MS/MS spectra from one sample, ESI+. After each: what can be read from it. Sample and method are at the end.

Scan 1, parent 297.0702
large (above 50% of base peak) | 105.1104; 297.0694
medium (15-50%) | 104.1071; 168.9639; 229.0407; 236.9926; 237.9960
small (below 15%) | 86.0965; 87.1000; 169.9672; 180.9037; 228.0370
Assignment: Mass differences fit C3H9N to 237.9960. Small ions: 86.0965 C5H12N+.

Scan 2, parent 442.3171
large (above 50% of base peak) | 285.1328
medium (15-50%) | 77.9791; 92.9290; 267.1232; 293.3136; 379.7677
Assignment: Best ion formula, uncertain: C24H44NO6+. Much of the strong signal is not assigned to this ion.

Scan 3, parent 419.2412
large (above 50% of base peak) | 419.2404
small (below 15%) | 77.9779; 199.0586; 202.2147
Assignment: Best ion formula, uncertain: C22H36NaO6+.

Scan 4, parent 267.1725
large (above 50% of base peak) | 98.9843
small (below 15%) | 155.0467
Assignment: [M+H]+ of C12H27O4P, probably Tributyl phosphate, CCCCOP(=O)(OCCCC)OCCCC. Likely class: Organic phosphoric acids and derivatives.
Candidates for C12H27O4P [M+H]+, with the chance of each: Tributyl phosphate, CCCCOP(=O)(OCCCC)OCCCC 75%; Triisobutyl phosphate, CC(C)COP(=O)(OCC(C)C)OCC(C)C 6%; something else 19%
Peak formulas, by exact mass: 98.9843 = H4O4P+; 155.0467 = C4H12O4P+

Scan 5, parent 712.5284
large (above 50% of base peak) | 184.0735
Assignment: Likely the lipid PC O-32:4 (C40H74NO7P, [M+H]+).
Peak formulas, by exact mass: 184.0735 = C5H15NO4P+

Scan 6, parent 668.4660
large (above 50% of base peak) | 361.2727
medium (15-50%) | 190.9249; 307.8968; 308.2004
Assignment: Tentatively the lipid PE 32:3 (C37H68NO8P, [M+H-H2O]+).
Peak formulas, by exact mass: 308.2004 = C21H26NO+; 361.2727 = C23H37O3+

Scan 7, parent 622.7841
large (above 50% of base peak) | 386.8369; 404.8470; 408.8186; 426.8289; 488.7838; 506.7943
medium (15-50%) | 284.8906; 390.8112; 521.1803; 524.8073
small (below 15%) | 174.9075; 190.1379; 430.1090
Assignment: Reads as inorganic or metal-containing ion.

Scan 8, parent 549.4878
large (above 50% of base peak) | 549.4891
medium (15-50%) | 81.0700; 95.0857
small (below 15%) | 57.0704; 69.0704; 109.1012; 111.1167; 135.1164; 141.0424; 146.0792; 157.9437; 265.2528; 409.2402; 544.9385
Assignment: Best ion formula, uncertain: C35H65O4+.
Peak formulas, by exact mass: 57.0704 = C4H9+; 69.0704 = C5H9+; 81.0700 = C6H9+; 95.0857 = C7H11+; 109.1012 = C8H13+; 111.1167 = C8H15+; 135.1164 = C10H15+; 265.2528 = C18H33O+; 549.4891 = C35H65O4+ (precursor)

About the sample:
Sample origin: Homo sapiens
MS platform: Thermo Q Exactive Orbitrap
Sample metadata: material: prostate cancer cells; extract: butanol-methanol 1:1; genotype: THEM6 knockout 2 (CRISPR); strain: 22Rv1; condition: 22rv1_T6_KO2; chromatography: Reversed phase; Acquity CSH C18 (100 x 2.1mm, 1.7um)
Data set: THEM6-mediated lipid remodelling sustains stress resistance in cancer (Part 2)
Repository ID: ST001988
